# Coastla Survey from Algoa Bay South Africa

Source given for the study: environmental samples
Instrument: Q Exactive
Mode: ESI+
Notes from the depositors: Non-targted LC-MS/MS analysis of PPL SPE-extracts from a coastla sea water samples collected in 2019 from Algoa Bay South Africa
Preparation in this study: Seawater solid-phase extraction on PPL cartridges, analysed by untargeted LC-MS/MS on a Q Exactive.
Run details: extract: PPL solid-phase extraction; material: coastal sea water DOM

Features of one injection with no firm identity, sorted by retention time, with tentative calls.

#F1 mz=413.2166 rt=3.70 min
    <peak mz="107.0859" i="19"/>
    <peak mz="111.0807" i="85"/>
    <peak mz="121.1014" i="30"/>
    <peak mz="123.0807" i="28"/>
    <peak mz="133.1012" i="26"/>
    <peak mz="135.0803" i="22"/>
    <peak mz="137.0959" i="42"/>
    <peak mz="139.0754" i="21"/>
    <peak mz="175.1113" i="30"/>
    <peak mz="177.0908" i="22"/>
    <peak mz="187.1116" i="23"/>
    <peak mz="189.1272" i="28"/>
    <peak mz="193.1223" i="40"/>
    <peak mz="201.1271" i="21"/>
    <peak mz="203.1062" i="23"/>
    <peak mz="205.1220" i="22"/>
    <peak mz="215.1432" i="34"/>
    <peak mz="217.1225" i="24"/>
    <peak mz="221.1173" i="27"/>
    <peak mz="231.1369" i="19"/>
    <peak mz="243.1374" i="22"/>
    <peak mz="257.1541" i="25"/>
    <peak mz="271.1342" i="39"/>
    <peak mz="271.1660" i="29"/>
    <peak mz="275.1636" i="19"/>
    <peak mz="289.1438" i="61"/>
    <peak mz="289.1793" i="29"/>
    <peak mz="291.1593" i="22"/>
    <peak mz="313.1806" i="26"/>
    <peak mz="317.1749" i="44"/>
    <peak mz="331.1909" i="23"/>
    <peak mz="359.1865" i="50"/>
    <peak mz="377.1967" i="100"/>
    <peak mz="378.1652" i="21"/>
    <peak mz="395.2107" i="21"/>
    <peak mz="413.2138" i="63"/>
Mass differences fit 2 H2O to 377.1967, 3 H2O to 359.1865. Low-mass fragments fit 137.0959 C9H13O+, 123.0807 C8H11O+, 121.1014 C9H13+, 111.0807 C7H11O+, 107.0859 C8H11+. No confident formula. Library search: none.

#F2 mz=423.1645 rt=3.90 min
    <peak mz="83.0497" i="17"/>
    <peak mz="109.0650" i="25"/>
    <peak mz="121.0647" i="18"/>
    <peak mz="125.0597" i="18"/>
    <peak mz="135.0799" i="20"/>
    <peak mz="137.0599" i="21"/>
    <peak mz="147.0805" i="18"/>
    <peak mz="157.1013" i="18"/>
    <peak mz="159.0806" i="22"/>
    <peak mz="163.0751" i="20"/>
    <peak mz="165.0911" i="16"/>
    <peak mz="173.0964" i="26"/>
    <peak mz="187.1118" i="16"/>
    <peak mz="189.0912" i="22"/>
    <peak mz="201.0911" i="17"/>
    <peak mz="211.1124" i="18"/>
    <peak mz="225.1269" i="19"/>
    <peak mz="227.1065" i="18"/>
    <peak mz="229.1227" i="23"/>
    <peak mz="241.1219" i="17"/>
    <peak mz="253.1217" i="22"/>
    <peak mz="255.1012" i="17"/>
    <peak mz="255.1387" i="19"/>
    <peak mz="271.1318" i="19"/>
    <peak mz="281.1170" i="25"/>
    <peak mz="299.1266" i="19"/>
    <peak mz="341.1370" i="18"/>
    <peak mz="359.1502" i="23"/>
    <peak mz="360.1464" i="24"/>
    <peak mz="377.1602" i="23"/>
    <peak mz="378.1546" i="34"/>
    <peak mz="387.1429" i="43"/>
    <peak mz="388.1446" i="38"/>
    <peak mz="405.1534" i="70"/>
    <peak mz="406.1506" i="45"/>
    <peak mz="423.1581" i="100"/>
Mass differences fit CH2O2 to 377.1602, CH2O2 + H2O to 359.1502. Low-mass fragments fit 157.1013 C12H13+, 125.0597 C7H9O2+, 121.0647 C8H9O+, 109.0650 C7H9O+, 83.0497 C5H7O+. No confident formula. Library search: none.

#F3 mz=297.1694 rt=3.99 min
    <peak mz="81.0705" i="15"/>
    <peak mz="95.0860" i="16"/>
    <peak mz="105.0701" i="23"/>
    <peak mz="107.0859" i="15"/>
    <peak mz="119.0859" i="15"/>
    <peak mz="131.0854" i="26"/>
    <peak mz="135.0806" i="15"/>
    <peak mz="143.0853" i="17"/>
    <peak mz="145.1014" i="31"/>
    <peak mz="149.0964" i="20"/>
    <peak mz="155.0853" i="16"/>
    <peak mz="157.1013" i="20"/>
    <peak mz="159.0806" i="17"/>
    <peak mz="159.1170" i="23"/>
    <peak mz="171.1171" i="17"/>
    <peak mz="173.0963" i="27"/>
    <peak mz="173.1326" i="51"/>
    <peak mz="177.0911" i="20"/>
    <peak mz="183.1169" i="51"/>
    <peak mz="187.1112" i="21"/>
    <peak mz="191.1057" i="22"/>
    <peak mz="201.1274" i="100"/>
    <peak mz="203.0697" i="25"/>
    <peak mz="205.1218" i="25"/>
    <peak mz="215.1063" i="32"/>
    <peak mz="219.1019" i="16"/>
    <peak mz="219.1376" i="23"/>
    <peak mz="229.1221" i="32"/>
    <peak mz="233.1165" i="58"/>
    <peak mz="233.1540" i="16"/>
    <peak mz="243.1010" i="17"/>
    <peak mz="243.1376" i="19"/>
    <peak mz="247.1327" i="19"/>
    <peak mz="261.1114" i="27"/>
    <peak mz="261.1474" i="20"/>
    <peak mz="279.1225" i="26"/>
C16H25O5+; most likely C16H24O5 as [M+H]+. No structure assigned.
Peak formulas, by exact mass: 81.0705: C6H9+ | 95.0860: C7H11+ | 105.0701: C8H9+ (loss of C8H16O5) | 107.0859: C8H11+ (loss of C8H14O5) | 119.0859: C9H11+ (loss of C7H14O5) | 131.0854: C10H11+ (loss of C6H14O5) | 143.0853: C11H11+ (loss of C5H14O5) | 149.0964: C10H13O+ (loss of C6H12O4) | 155.0853: C12H11+ (loss of C4H14O5) | 157.1013: C12H13+ (loss of C4H12O5) | 159.0806: C11H11O+ (loss of C5H14O4) | 159.1170: C12H15+ (loss of C4H10O5) | 171.1171: C13H15+ (loss of C3H10O5) | 173.1326: C13H17+ (loss of C3H8O5) | 177.0911: C11H13O2+ (loss of C5H12O3) | 183.1169: C14H15+ (loss of C2H10O5) | 187.1112: C13H15O+ (loss of C3H10O4) | 201.1274: C14H17O+ (loss of C2H8O4) | 205.1218: C13H17O2+ (loss of C3H8O3) | 215.1063: C14H15O2+ (loss of C2H10O3) | 219.1019: C13H15O3+ (loss of C3H10O2) | 219.1376: C14H19O2+ (loss of C2H6O3) | 229.1221: C15H17O2+ (loss of CH8O3) | 233.1540: C15H21O2+ (loss of CH2O2 + H2O) | 243.1376: C16H19O2+ (loss of 3 H2O) | 247.1327: C15H19O3+ (loss of CH6O2)

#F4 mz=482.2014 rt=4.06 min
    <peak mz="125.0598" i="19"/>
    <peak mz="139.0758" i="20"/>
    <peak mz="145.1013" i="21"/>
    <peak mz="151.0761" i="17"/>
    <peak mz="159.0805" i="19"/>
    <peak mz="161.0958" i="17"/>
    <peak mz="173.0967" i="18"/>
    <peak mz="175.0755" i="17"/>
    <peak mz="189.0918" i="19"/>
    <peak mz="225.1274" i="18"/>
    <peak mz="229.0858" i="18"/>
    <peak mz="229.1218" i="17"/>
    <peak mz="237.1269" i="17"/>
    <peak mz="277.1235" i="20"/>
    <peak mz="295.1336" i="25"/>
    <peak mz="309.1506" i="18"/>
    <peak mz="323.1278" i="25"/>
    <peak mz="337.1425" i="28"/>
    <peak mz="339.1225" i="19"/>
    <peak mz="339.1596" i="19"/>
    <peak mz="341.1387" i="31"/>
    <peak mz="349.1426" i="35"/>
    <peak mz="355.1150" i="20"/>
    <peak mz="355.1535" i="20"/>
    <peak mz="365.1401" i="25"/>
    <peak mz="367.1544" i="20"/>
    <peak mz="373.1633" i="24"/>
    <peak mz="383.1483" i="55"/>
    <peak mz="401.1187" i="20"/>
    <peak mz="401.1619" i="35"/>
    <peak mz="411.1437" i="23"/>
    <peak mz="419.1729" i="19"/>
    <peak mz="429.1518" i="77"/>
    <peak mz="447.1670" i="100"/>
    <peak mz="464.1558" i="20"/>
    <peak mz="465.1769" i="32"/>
Mass differences fit NH3 to 465.1769, H2O + NH3 to 447.1670. Low-mass fragments fit 159.0805 C11H11O+, 151.0761 C9H11O2+, 139.0758 C8H11O2+, 125.0598 C7H9O2+. No confident formula. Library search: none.

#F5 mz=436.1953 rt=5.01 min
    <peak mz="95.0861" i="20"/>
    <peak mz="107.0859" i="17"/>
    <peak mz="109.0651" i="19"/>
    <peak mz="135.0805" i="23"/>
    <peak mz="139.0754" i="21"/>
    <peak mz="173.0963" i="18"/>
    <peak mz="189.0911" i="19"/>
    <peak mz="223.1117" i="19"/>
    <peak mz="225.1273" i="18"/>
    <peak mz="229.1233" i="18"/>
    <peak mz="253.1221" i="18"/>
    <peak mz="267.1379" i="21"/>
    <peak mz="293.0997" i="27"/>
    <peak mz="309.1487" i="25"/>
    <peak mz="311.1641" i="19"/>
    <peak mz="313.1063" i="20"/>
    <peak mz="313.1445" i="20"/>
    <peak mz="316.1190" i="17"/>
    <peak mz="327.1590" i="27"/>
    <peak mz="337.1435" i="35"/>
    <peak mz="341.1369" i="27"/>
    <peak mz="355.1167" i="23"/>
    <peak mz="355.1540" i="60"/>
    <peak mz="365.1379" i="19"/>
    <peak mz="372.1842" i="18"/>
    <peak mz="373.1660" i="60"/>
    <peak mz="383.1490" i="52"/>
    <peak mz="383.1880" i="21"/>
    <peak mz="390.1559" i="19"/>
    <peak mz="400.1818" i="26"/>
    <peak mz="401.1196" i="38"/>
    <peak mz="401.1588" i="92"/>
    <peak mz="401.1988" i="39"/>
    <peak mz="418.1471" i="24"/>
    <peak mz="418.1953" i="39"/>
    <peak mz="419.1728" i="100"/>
Likely metal adduct ion.

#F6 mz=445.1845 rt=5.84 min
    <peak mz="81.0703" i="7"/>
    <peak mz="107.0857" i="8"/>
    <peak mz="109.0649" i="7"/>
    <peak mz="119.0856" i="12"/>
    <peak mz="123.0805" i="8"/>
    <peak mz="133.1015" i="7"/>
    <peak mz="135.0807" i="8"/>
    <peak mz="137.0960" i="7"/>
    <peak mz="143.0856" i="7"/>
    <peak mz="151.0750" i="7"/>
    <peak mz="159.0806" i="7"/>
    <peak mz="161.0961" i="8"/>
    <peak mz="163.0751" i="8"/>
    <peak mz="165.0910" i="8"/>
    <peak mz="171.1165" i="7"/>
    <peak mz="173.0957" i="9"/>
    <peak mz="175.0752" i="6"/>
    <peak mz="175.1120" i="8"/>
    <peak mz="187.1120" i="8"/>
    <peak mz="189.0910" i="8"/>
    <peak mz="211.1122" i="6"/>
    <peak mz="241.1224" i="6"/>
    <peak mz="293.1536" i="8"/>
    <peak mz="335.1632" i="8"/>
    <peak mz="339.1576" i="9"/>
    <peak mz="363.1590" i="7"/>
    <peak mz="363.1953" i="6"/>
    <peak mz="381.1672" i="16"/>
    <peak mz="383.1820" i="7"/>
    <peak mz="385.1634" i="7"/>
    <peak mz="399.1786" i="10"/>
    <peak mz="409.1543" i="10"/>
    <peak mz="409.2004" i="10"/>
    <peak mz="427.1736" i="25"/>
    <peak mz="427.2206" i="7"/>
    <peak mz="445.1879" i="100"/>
C24H29O8+; most likely C24H28O8 as [M+H]+. No structure assigned.
Peak formulas, by exact mass: 81.0703: C6H9+ | 107.0857: C8H11+ | 109.0649: C7H9O+ | 119.0856: C9H11+ | 123.0805: C8H11O+ | 137.0960: C9H13O+ | 143.0856: C11H11+ | 151.0750: C9H11O2+ | 159.0806: C11H11O+ | 161.0961: C11H13O+ | 163.0751: C10H11O2+ | 165.0910: C10H13O2+ | 171.1165: C13H15+ | 173.0957: C12H13O+ | 175.0752: C11H11O2+ | 175.1120: C12H15O+ | 187.1120: C13H15O+ | 189.0910: C12H13O2+ | 211.1122: C15H15O+ | 241.1224: C16H17O2+ | 293.1536: C20H21O2+ (loss of C4H8O6) | 363.1590: C23H23O4+ (loss of CH6O4) | 445.1879: precursor

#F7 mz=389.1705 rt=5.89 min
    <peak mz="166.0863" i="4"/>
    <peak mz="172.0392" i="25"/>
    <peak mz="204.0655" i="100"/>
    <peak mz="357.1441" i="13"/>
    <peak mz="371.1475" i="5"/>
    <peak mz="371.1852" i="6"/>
C20H25N2O6+; most likely C20H24N2O6 as [M+H]+. No structure assigned.
Peak formulas, by exact mass: 172.0392: C10H6NO2+ | 204.0655: C11H10NO3+ (loss of C9H15NO3)

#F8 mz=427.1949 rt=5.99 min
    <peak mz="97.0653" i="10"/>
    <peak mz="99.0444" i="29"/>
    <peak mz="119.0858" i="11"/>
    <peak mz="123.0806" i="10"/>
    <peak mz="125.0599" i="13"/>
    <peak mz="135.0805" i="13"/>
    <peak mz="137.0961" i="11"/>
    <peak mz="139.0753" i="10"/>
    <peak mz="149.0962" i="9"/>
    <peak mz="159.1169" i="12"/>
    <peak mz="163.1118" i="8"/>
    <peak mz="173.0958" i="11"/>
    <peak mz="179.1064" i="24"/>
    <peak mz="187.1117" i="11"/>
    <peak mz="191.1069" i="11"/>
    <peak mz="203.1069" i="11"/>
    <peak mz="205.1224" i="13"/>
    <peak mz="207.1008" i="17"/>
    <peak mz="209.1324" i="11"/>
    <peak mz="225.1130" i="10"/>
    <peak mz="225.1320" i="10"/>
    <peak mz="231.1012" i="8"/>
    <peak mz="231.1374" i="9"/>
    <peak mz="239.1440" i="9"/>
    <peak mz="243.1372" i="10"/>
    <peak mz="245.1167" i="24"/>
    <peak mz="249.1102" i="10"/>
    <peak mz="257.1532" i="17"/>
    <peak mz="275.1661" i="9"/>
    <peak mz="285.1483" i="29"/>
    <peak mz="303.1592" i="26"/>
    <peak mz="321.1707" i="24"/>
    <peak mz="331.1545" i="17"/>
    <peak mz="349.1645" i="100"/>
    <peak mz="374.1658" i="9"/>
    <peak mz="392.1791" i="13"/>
C21H31O9+; most likely C21H30O9 as [M+H]+. No structure assigned.
Peak formulas, by exact mass: 97.0653: C6H9O+ | 99.0444: C5H7O2+ | 119.0858: C9H11+ | 123.0806: C8H11O+ | 125.0599: C7H9O2+ | 137.0961: C9H13O+ | 139.0753: C8H11O2+ | 149.0962: C10H13O+ | 159.1169: C12H15+ | 163.1118: C11H15O+ | 173.0958: C12H13O+ | 179.1064: C11H15O2+ | 187.1117: C13H15O+ | 191.1069: C12H15O2+ | 203.1069: C13H15O2+ | 205.1224: C13H17O2+ | 209.1324: C16H17+ | 225.1130: C12H17O4+ | 231.1012: C14H15O3+ (loss of C7H16O6) | 285.1483: C18H21O3+ (loss of C3H10O6) | 303.1592: C18H23O4+ (loss of C3H8O5) | 321.1707: C18H25O5+ (loss of C3H6O4) | 331.1545: C19H23O5+ (loss of C2H8O4) | 349.1645: C19H25O6+ (loss of C2H6O3)
